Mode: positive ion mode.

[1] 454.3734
> 69.0712 ... 17 C5H9+
> 83.0868 ... 9 C6H11+
> 89.0603 ... 100 C4H9O2+
> 97.1023 ... 8 C7H13+
> 133.0877 ... 48 C6H13O3+
> 169.0348 ... 36 C4H9O7+
> 195.1239 ... 13 C8H19O5+
> 239.1489 ... 92 C10H23O6+
> 240.1526 ... 10
> 397.3325 ... 17
Call: Tentatively CCCCCCCCCCCOCCOCCOCCOCCOCCOCCO or a related isomer (C23H48O7, [M+NH4]+). (p = 0.52). It comes off at 699 s.

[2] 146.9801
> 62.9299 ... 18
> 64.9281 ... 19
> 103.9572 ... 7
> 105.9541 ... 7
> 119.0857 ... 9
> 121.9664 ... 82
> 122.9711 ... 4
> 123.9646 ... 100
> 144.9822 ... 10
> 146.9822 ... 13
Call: Likely inorganic or metal-containing ion. (p = 0.80). It comes off at 698 s.

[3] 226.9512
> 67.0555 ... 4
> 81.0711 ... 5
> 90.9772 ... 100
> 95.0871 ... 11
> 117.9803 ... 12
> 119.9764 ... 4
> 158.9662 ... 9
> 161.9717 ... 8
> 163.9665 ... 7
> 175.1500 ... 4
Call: Likely salt cluster ion: C3HO4F3Na3+. This scan alone may not settle the call. (p = 0.91). It comes off at 686 s.

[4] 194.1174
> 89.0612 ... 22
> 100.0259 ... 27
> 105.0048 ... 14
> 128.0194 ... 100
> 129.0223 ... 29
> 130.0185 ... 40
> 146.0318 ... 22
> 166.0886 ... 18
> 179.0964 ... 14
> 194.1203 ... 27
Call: Best ion formula, uncertain: C11H16NO2+. Much of the strong signal is not assigned to this ion. It comes off at 680 s.

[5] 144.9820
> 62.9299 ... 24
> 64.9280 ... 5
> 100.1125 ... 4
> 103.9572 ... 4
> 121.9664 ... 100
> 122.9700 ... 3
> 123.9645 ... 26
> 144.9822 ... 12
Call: Likely inorganic or metal-containing ion. (p = 0.80). It comes off at 684 s.

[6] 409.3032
> 89.0602 ... 68
> 92.1164 ... 11
> 107.0712 ... 6 C4H11O3+
> 133.0877 ... 30
> 137.0686 ... 69 C5H10N2NaO+
> 195.1224 ... 90
> 205.7816 ... 5
> 209.0269 ... 5
> 382.6627 ... 5
> 409.3032 ... 100 C21H42N2NaO4+ (precursor)
Call: Tentatively 3-hydroxyhexadecanoyl ornithine, CCCCCCCCCCCCCC(O)CC(=O)NC(CCCN)C(=O)O or a related isomer (C21H42N2O4, [M+Na]+). Class: Carboxylic acids and derivatives. Another ion of the same compound would help confirm this. (p = 0.53). It comes off at 685 s.

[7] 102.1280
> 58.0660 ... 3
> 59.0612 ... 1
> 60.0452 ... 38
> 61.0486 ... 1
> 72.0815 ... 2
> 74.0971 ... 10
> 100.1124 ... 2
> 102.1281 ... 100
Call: Ion formula C6H16N+; adduct and structure open. It comes off at 694 s.

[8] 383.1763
> 69.0455 ... 12 C3H5N2+
> 109.0452 ... 100 C7H6F+
> 110.0485 ... 8
> 252.0818 ... 72
> 253.0852 ... 15
Call: Best ion formula, uncertain: C22H24FN2O3+. (p = 0.69). It comes off at 696 s.
Ranked candidates for C22H23FN2O3 [M+H]+: CC(C)(C)C(NC(=O)c1cn(Cc2ccc(F)cc2)c2ccccc12)C(=O)O 0.26; COC(=O)C(NC(=O)c1cn(Cc2ccc(F)cc2)c2ccccc12)C(C)C 0.06; not listed 0.68

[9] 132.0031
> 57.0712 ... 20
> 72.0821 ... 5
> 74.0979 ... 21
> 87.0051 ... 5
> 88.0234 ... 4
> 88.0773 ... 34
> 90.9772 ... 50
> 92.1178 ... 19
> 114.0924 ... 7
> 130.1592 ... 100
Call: No confident formula. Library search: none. It comes off at 692 s.

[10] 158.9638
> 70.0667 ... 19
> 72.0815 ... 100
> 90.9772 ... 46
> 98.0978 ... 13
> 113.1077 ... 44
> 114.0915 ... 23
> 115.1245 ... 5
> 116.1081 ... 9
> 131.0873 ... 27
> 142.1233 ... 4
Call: No confident formula. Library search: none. It comes off at 697 s.

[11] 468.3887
> 87.0454 ... 6 C4H7O2+
> 89.0603 ... 100
> 90.9771 ... 27
> 127.1128 ... 8 C8H15O+
> 129.9877 ... 53
> 133.0859 ... 51
> 197.9788 ... 16
> 226.9544 ... 8
> 239.1491 ... 69 C10H23O6+
> 265.9623 ... 36
Call: Best ion formula, uncertain: C24H54NO7+. (p = 0.58). It comes off at 700 s.
Ranked candidates for C24H50O7 [M+NH4]+: Hexaethylene glycol monododecyl ether, CCCCCCCCCCCCOCCOCCOCCOCCOCCOCCO 0.21; CCCCCCCCCCC(C)OCCOCCOCCOCCOCCOCCO (in silico) 0.06; CCCCCCCC(CCCC)OCCOCCOCCOCCOCCOCCO 0.03; not listed 0.70

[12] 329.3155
> 81.0710 ... 2
> 83.0871 ... 3
> 92.1163 ... 3
> 95.0870 ... 4
> 98.9845 ... 17
> 109.1021 ... 3
> 268.2635 ... 100 C17H34NO+ (loss of C2H7NO)
> 269.2661 ... 22
> 327.2559 ... 13
> 329.3157 ... 16 C19H41N2O2+ (precursor)
Call: Likely N,N-dimethyl-3-(tetradecanoylamino)propan-1-amine oxide, CCCCCCCCCCCCCC(=O)NCCC[N+](C)(C)[O-] or a close isomer (C19H40N2O2, [M+H]+). Class: Fatty Acyls. (p = 0.71). It comes off at 691 s.
Ranked candidates for C19H40N2O2 [M+H]+: N,N-dimethyl-3-(tetradecanoylamino)propan-1-amine oxide, CCCCCCCCCCCCCC(=O)NCCC[N+](C)(C)[O-] 0.71; not listed 0.29

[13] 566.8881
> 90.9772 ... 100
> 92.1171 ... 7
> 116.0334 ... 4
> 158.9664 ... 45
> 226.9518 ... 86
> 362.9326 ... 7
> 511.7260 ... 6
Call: Likely inorganic or metal-containing ion. (p = 0.80). It comes off at 682 s.

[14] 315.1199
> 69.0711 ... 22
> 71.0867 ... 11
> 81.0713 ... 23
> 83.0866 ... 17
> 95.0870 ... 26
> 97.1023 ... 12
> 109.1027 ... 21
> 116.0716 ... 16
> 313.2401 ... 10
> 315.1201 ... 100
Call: Small ions: 116.0716 C5H10NO2+, 109.1027 C8H13+, 97.1023 C7H13+, 95.0870 C7H11+, 83.0866 C6H11+, 81.0713 C6H9+, 71.0867 C5H11+, 69.0711 C5H9+. No confident formula. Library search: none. It comes off at 682 s.

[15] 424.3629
> 69.0710 ... 6 C5H9+
> 81.0706 ... 5 C6H9+
> 89.0603 ... 100
> 92.1169 ... 23
> 107.0715 ... 8 C4H11O3+
> 133.0860 ... 40
> 151.0983 ... 5 C6H15O4+
> 195.1230 ... 89 C8H19O5+
> 196.1284 ... 5
> 239.1511 ... 9 C10H23O6+
Call: Tentatively Laureth-5, CCCCCCCCCCCCOCCOCCOCCOCCOCCO or a related isomer (C22H46O6, [M+NH4]+). (p = 0.60). It comes off at 699 s.
Ranked candidates for C22H46O6 [M+NH4]+: Laureth-5, CCCCCCCCCCCCOCCOCCOCCOCCOCCO 0.37; CCCCCCCCCCC(C)OCCOCCOCCOCCOCCO 0.16; not listed 0.47

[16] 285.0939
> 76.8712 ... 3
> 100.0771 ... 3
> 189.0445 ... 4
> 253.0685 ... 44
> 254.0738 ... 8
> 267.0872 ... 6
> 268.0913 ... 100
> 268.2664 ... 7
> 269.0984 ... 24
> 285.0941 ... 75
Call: Neutral losses: CH4O to 253.0685. No confident formula. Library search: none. It comes off at 683 s.

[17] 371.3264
> 71.0866 ... 2
> 268.2230 ... 4
> 268.2373 ... 6
> 268.2632 ... 100 C17H34NO+
> 269.2670 ... 20
Call: Best ion formula, uncertain: C21H43N2O3+. (p = 0.77). It comes off at 693 s.

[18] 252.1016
> 59.0503 ... 14 C3H7O+
> 165.0710 ... 5 C13H9+ (loss of C3H5NO2)
> 192.0807 ... 100 C14H10N+ (loss of C2H4O2)
> 193.0884 ... 84
> 194.0942 ... 8
> 196.0653 ... 5
> 208.1145 ... 5 C15H14N+ (loss of CO2)
> 220.0796 ... 21
> 221.0815 ... 5
> 252.1024 ... 46 C16H14NO2+ (precursor)
Call: Tentatively methyl benzo[b][1]benzazepine-11-carboxylate, COC(=O)N1c2ccccc2C=Cc2ccccc21 (C16H13NO2, [M+H]+). (p = 0.60). It comes off at 678 s.
Ranked candidates for C16H13NO2 [M+H]+: methyl benzo[b][1]benzazepine-11-carboxylate, COC(=O)N1c2ccccc2C=Cc2ccccc21 0.60; not listed 0.40

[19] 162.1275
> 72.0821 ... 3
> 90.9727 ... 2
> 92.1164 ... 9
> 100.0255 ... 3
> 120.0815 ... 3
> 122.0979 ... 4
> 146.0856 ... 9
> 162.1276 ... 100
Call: Best ion formula, uncertain: C11H16N+. This scan alone may not settle the call. It comes off at 688 s.

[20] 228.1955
> 67.0555 ... 14 C5H7+
> 81.0705 ... 22 C6H9+
> 83.0862 ... 18 C6H11+
> 90.9772 ... 100
> 95.0860 ... 48 C7H11+
> 97.1027 ... 15 C7H13+
> 109.1016 ... 27 C8H13+
> 175.1505 ... 20
> 193.1604 ... 11 C13H21O+ (loss of H2O + NH3)
> 226.1595 ... 28
Call: Ion formula C13H26NO2+; adduct and structure open. (p = 1.00). It comes off at 677 s.

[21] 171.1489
> 55.0555 ... 8 C4H7+
> 72.0451 ... 64 C3H6NO+ (loss of C6H13N)
> 73.0490 ... 2
> 83.0861 ... 18 C6H11+ (loss of C3H8N2O)
> 89.0715 ... 81 C3H9N2O+ (loss of C6H10)
> 90.0755 ... 2
> 90.9781 ... 9
> 100.1130 ... 4 C6H14N+ (loss of C3H5NO)
> 153.0923 ... 2
> 171.1492 ... 100 C9H19N2O+ (precursor)
Call: Likely formula C9H18N2O ([M+H]+, ion C9H19N2O+). (p = 0.89). It comes off at 679 s.
Ranked candidates for C9H18N2O [M+H]+: 3-Cyclohexyl-1,1-dimethylurea, CN(C)C(=O)NC1CCCCC1 0.28; not listed 0.72

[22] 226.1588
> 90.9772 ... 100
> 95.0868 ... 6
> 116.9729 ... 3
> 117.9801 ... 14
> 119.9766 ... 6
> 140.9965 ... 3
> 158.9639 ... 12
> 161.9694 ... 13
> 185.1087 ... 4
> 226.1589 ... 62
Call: Best ion formula, uncertain: C16H20N+. Another ion of the same compound would help confirm this. Much of the strong signal is not assigned to this ion. It comes off at 686 s.

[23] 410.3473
> 69.0712 ... 13 C5H9+
> 71.0865 ... 9 C5H11+
> 74.0978 ... 5
> 81.0015 ... 5
> 89.0602 ... 81
> 97.1024 ... 6 C7H13+
> 133.0876 ... 27
> 195.1226 ... 100 C8H19O5+
> 196.1286 ... 12
> 197.1924 ... 10 C13H25O+
Call: Likely formula C21H44O6 ([M+NH4]+, ion C21H48NO6+). (p = 0.81). It comes off at 698 s.

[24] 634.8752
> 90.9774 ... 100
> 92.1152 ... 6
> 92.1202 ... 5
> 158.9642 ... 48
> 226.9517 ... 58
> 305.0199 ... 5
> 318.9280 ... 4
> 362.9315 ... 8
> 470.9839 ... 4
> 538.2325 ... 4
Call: Likely inorganic or metal-containing ion. (p = 0.80). It comes off at 696 s.

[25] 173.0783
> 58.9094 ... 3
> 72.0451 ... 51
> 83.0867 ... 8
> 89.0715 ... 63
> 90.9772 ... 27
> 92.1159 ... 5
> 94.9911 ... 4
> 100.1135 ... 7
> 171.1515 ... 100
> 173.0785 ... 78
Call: Best ion formula, uncertain: C6H14NaO4+. Another ion of the same compound would help confirm this. Much of the strong signal is not assigned to this ion. It comes off at 690 s.

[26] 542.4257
> 69.0713 ... 14 C5H9+
> 89.0603 ... 100 C4H9O2+
> 92.1180 ... 9
> 130.0875 ... 4
> 133.0860 ... 39 C6H13O3+
> 177.1139 ... 6 C8H17O4+
> 195.1243 ... 4 C8H19O5+
> 239.1520 ... 6
> 327.2012 ... 47 C14H31O8+
> 328.2083 ... 6
Call: Likely formula C27H56O9 ([M+NH4]+, ion C27H60NO9+). (p = 0.81). It comes off at 699 s.
Ranked candidates for C27H56O9 [M+NH4]+: CCCCCCCCCCCOCCOCCOCCOCCOCCOCCOCCOCCO 0.13; not listed 0.87

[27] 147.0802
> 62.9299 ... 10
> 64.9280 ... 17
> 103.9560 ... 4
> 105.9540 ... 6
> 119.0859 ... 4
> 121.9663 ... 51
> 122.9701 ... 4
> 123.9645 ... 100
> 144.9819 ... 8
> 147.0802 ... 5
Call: Likely inorganic or metal-containing ion. (p = 0.80). It comes off at 699 s.

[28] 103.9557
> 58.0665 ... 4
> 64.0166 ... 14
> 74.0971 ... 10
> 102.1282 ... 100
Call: No confident formula. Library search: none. It comes off at 694 s.

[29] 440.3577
> 69.0710 ... 10 C5H9+
> 87.0453 ... 14 C4H7O2+
> 89.0603 ... 100 C4H9O2+
> 97.1022 ... 8 C7H13+
> 111.1179 ... 10 C8H15+
> 133.0862 ... 52 C6H13O3+
> 195.1250 ... 11 C8H19O5+
> 239.1490 ... 98 C10H23O6+
> 240.1545 ... 12
> 383.3126 ... 13
Call: Likely formula C22H46O7 ([M+NH4]+, ion C22H50NO7+). (p = 0.94). It comes off at 686 s.
Ranked candidates for C22H46O7 [M+NH4]+: OCCCCCCCCCCCCOCCOCCOCCOCCOCCO 0.21; CCCCCCCCCCC(O)COCCOCCOCCOCCOCCO 0.05; not listed 0.74

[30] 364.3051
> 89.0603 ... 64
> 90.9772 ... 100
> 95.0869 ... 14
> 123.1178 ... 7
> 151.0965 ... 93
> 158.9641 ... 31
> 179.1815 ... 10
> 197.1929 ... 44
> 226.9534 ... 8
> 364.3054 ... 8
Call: Likely formula C19H38O5 ([M+NH4]+, ion C19H42NO5+). Much of the strong signal is not assigned to this ion. It comes off at 697 s.

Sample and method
Organism listed for the study: Law enforcement seizures, Powder
Material: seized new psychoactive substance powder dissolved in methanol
Extract: methanol
Study: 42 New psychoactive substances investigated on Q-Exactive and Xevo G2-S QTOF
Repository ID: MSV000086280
